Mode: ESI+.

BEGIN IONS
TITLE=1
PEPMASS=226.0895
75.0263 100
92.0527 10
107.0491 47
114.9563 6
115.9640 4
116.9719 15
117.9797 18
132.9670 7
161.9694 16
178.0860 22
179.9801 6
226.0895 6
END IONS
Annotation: Neutral losses: CH4S to 178.0860. Formula candidates: C11H16NO2S+, score 0.52. The first would be C11H15NO2S as [M+H]+. Assuming C11H16NO2S+: fragments: 178.0860 C10H12NO2+, 107.0491 C7H7O+, 92.0527 C3H10NS+, 75.0263 C3H7S+. Retention 4.1 min.

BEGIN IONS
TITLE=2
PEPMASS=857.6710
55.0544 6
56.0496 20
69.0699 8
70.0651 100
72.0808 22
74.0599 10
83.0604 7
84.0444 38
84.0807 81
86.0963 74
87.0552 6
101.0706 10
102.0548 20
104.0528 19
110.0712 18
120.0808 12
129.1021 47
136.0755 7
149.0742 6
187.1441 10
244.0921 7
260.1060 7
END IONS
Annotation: By mass alone: 136.0755 C8H10NO+, 129.1021 C6H13N2O+, 120.0808 C8H10N+, 110.0712 C5H8N3+, 102.0548 C4H8NO2+, 101.0706 C4H9N2O+, 87.0552 C3H7N2O+, 86.0963 C5H12N+, 84.0807 C5H10N+, 84.0444 C4H6NO+, 83.0604 C4H7N2+, 74.0599 C3H8NO+, 72.0808 C4H10N+, 70.0651 C4H8N+, 69.0699 C5H9+, 56.0496 C3H6N+, 55.0544 C4H7+. Often a marker: 110.0712 (histidine immonium), 86.0963 (leucine or isoleucine immonium), 84.0807 (lysine or pipecolate immonium); isomers are possible. Retention 4.4 min.

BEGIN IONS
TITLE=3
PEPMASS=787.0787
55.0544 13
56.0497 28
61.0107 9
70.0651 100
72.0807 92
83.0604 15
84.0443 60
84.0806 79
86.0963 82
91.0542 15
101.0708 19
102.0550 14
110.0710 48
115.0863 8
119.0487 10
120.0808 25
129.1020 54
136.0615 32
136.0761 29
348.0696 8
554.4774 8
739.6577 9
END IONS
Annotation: By mass alone: 136.0761 C8H10NO+, 136.0615 C5H6N5+, 129.1020 C6H13N2O+, 120.0808 C8H10N+, 115.0863 C5H11N2O+, 110.0710 C5H8N3+, 102.0550 C4H8NO2+, 101.0708 C4H9N2O+, 91.0542 C7H7+, 86.0963 C5H12N+, 84.0806 C5H10N+, 84.0443 C4H6NO+, 83.0604 C4H7N2+, 72.0807 C4H10N+, 70.0651 C4H8N+, 56.0497 C3H6N+, 55.0544 C4H7+. Often a marker: 136.0761 (tyrosine immonium), 136.0615 (protonated adenine), 120.0808 (phenylalanine immonium); isomers are possible. Retention 4.5 min.

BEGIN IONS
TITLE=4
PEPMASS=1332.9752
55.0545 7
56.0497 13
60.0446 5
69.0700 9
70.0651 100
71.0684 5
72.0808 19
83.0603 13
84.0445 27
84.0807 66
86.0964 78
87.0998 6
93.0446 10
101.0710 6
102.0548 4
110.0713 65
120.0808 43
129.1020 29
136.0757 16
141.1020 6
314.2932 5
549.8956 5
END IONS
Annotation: By mass alone: 141.1020 C7H13N2O+, 136.0757 C8H10NO+, 129.1020 C6H13N2O+, 120.0808 C8H10N+, 110.0713 C5H8N3+, 101.0710 C4H9N2O+, 93.0446 C5H5N2+, 86.0964 C5H12N+, 84.0807 C5H10N+, 84.0445 C4H6NO+, 83.0603 C4H7N2+, 72.0808 C4H10N+, 70.0651 C4H8N+, 69.0700 C5H9+, 56.0497 C3H6N+, 55.0545 C4H7+. Often a marker: 136.0757 (tyrosine immonium), 120.0808 (phenylalanine immonium), 110.0713 (histidine immonium); isomers are possible. Retention 4.7 min.

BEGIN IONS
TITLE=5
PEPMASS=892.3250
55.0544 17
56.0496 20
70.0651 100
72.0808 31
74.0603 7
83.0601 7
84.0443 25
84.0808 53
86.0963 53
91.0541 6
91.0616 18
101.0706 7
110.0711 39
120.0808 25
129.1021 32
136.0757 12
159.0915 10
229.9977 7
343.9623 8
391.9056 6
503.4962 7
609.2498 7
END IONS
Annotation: By mass alone: 159.0915 C10H11N2+, 136.0757 C8H10NO+, 129.1021 C6H13N2O+, 120.0808 C8H10N+, 110.0711 C5H8N3+, 101.0706 C4H9N2O+, 91.0541 C7H7+, 86.0963 C5H12N+, 84.0808 C5H10N+, 84.0443 C4H6NO+, 83.0601 C4H7N2+, 74.0603 C3H8NO+, 72.0808 C4H10N+, 70.0651 C4H8N+, 56.0496 C3H6N+, 55.0544 C4H7+. Often a marker: 120.0808 (phenylalanine immonium), 110.0711 (histidine immonium), 86.0963 (leucine or isoleucine immonium); isomers are possible. Retention 4.8 min.

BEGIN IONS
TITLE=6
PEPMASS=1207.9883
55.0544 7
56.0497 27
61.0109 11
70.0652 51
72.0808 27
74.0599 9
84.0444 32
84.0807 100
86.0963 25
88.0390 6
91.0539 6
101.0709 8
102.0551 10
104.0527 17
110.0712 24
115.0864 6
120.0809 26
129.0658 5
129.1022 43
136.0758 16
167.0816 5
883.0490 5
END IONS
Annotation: By mass alone: 136.0758 C8H10NO+, 129.1022 C6H13N2O+, 129.0658 C5H9N2O2+, 120.0809 C8H10N+, 115.0864 C5H11N2O+, 110.0712 C5H8N3+, 102.0551 C4H8NO2+, 101.0709 C4H9N2O+, 91.0539 C7H7+, 88.0390 C3H6NO2+, 86.0963 C5H12N+, 84.0807 C5H10N+, 84.0444 C4H6NO+, 74.0599 C3H8NO+, 72.0808 C4H10N+, 70.0652 C4H8N+, 56.0497 C3H6N+, 55.0544 C4H7+. Often a marker: 136.0758 (tyrosine immonium), 120.0809 (phenylalanine immonium), 110.0712 (histidine immonium); isomers are possible. Retention 4.8 min.

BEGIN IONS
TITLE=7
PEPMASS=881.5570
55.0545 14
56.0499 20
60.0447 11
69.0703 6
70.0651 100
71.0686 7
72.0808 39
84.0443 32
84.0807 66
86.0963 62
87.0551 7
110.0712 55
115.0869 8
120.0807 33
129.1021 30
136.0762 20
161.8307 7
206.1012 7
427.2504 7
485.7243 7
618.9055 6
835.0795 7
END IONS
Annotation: By mass alone: 129.1021 C6H13N2O+, 120.0807 C8H10N+, 115.0869 C5H11N2O+, 110.0712 C5H8N3+, 87.0551 C3H7N2O+, 86.0963 C5H12N+, 84.0807 C5H10N+, 84.0443 C4H6NO+, 72.0808 C4H10N+, 70.0651 C4H8N+, 69.0703 C5H9+, 60.0447 C2H6NO+, 56.0499 C3H6N+, 55.0545 C4H7+. Often a marker: 120.0807 (phenylalanine immonium), 110.0712 (histidine immonium), 86.0963 (leucine or isoleucine immonium); isomers are possible. Retention 4.8 min.

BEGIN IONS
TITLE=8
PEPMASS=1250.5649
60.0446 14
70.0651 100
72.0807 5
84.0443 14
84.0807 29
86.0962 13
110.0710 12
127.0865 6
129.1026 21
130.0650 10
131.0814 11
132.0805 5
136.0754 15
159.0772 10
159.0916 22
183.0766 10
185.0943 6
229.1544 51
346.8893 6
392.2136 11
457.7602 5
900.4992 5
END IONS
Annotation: By mass alone: 159.0916 C10H11N2+, 136.0754 C8H10NO+, 131.0814 C5H11N2O2+, 130.0650 C9H8N+, 129.1026 C6H13N2O+, 127.0865 C6H11N2O+, 110.0710 C5H8N3+, 86.0962 C5H12N+, 84.0807 C5H10N+, 84.0443 C4H6NO+, 72.0807 C4H10N+, 70.0651 C4H8N+, 60.0446 C2H6NO+. Often a marker: 159.0916 (tryptophan immonium), 136.0754 (tyrosine immonium), 84.0807 (lysine or pipecolate immonium); isomers are possible. Retention 4.9 min.

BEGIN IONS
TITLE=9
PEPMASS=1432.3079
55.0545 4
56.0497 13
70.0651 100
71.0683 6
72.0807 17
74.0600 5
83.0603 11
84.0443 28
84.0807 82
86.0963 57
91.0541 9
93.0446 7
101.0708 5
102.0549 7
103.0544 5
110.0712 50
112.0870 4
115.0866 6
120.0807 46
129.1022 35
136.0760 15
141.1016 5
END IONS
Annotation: By mass alone: 136.0760 C8H10NO+, 129.1022 C6H13N2O+, 120.0807 C8H10N+, 115.0866 C5H11N2O+, 110.0712 C5H8N3+, 102.0549 C4H8NO2+, 101.0708 C4H9N2O+, 93.0446 C5H5N2+, 91.0541 C7H7+, 86.0963 C5H12N+, 84.0807 C5H10N+, 84.0443 C4H6NO+, 83.0603 C4H7N2+, 72.0807 C4H10N+, 70.0651 C4H8N+, 56.0497 C3H6N+. Often a marker: 120.0807 (phenylalanine immonium), 110.0712 (histidine immonium), 86.0963 (leucine or isoleucine immonium); isomers are possible. Retention 4.9 min.

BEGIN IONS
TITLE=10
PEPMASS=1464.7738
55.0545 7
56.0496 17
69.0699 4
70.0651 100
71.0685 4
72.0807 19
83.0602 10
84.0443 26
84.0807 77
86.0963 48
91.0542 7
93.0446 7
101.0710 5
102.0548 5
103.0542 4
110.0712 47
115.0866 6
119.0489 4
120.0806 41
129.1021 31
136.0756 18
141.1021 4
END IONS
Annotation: By mass alone: 136.0756 C8H10NO+, 129.1021 C6H13N2O+, 120.0806 C8H10N+, 115.0866 C5H11N2O+, 110.0712 C5H8N3+, 102.0548 C4H8NO2+, 93.0446 C5H5N2+, 91.0542 C7H7+, 86.0963 C5H12N+, 84.0807 C5H10N+, 84.0443 C4H6NO+, 83.0602 C4H7N2+, 72.0807 C4H10N+, 70.0651 C4H8N+, 56.0496 C3H6N+, 55.0545 C4H7+. Often a marker: 136.0756 (tyrosine immonium), 120.0806 (phenylalanine immonium), 110.0712 (histidine immonium); isomers are possible. Retention 4.9 min.

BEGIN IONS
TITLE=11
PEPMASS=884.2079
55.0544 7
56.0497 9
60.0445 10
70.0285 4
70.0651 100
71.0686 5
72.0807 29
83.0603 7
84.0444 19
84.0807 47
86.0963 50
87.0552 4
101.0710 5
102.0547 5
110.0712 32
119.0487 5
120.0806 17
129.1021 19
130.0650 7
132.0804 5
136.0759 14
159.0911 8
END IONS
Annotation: By mass alone: 159.0911 C10H11N2+, 136.0759 C8H10NO+, 130.0650 C9H8N+, 129.1021 C6H13N2O+, 120.0806 C8H10N+, 110.0712 C5H8N3+, 102.0547 C4H8NO2+, 86.0963 C5H12N+, 84.0807 C5H10N+, 84.0444 C4H6NO+, 83.0603 C4H7N2+, 72.0807 C4H10N+, 70.0651 C4H8N+, 60.0445 C2H6NO+, 56.0497 C3H6N+, 55.0544 C4H7+. Often a marker: 120.0806 (phenylalanine immonium), 110.0712 (histidine immonium), 86.0963 (leucine or isoleucine immonium); isomers are possible. Retention 4.9 min.

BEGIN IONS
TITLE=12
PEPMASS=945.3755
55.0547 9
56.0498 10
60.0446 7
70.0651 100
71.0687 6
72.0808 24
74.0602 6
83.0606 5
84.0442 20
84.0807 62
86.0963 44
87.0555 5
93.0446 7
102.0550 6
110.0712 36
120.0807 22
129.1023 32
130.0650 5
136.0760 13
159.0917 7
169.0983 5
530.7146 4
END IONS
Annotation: By mass alone: 159.0917 C10H11N2+, 136.0760 C8H10NO+, 130.0650 C9H8N+, 129.1023 C6H13N2O+, 120.0807 C8H10N+, 110.0712 C5H8N3+, 102.0550 C4H8NO2+, 93.0446 C5H5N2+, 86.0963 C5H12N+, 84.0807 C5H10N+, 84.0442 C4H6NO+, 83.0606 C4H7N2+, 74.0602 C3H8NO+, 72.0808 C4H10N+, 70.0651 C4H8N+, 60.0446 C2H6NO+, 56.0498 C3H6N+, 55.0547 C4H7+. Often a marker: 120.0807 (phenylalanine immonium), 110.0712 (histidine immonium), 86.0963 (leucine or isoleucine immonium); isomers are possible. Retention 4.9 min.

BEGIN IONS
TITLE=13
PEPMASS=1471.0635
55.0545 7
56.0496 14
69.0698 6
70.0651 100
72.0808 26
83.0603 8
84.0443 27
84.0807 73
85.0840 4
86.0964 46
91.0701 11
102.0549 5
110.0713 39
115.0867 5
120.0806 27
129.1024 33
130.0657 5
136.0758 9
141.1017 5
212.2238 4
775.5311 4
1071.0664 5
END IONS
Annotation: By mass alone: 136.0758 C8H10NO+, 129.1024 C6H13N2O+, 120.0806 C8H10N+, 115.0867 C5H11N2O+, 110.0713 C5H8N3+, 86.0964 C5H12N+, 84.0807 C5H10N+, 84.0443 C4H6NO+, 83.0603 C4H7N2+, 72.0808 C4H10N+, 70.0651 C4H8N+, 69.0698 C5H9+, 56.0496 C3H6N+, 55.0545 C4H7+. Often a marker: 120.0806 (phenylalanine immonium), 110.0713 (histidine immonium), 86.0964 (leucine or isoleucine immonium); isomers are possible. Retention 4.9 min.

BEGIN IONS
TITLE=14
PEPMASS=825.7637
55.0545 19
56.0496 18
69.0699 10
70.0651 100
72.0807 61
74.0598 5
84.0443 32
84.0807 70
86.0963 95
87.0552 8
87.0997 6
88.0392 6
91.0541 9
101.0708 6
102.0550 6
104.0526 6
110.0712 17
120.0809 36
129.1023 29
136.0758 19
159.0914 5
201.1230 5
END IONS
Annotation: By mass alone: 136.0758 C8H10NO+, 129.1023 C6H13N2O+, 120.0809 C8H10N+, 110.0712 C5H8N3+, 102.0550 C4H8NO2+, 101.0708 C4H9N2O+, 91.0541 C7H7+, 88.0392 C3H6NO2+, 87.0552 C3H7N2O+, 86.0963 C5H12N+, 84.0807 C5H10N+, 84.0443 C4H6NO+, 72.0807 C4H10N+, 70.0651 C4H8N+, 69.0699 C5H9+, 56.0496 C3H6N+, 55.0545 C4H7+. Often a marker: 136.0758 (tyrosine immonium), 120.0809 (phenylalanine immonium), 110.0712 (histidine immonium); isomers are possible. Retention 4.9 min.

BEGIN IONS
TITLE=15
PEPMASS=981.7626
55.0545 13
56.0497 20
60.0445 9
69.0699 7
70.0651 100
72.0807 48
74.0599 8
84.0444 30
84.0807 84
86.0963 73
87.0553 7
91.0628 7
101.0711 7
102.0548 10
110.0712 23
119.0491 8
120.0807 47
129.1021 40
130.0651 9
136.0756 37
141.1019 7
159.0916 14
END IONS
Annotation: By mass alone: 159.0916 C10H11N2+, 141.1019 C7H13N2O+, 136.0756 C8H10NO+, 130.0651 C9H8N+, 129.1021 C6H13N2O+, 120.0807 C8H10N+, 110.0712 C5H8N3+, 102.0548 C4H8NO2+, 101.0711 C4H9N2O+, 87.0553 C3H7N2O+, 86.0963 C5H12N+, 84.0807 C5H10N+, 84.0444 C4H6NO+, 74.0599 C3H8NO+, 72.0807 C4H10N+, 70.0651 C4H8N+, 69.0699 C5H9+, 60.0445 C2H6NO+, 56.0497 C3H6N+, 55.0545 C4H7+. Often a marker: 136.0756 (tyrosine immonium), 120.0807 (phenylalanine immonium), 110.0712 (histidine immonium); isomers are possible. Retention 5.0 min.

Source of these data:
Sample origin: Mus musculus
Instrument: Q Exactive
Preparation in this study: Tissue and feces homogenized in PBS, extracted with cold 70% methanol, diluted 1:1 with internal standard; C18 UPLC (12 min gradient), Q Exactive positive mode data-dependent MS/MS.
Genotype: Baat knockout
Extract: 70% methanol
Material: cecum
Data set: BAAT knockout mouse metabolome
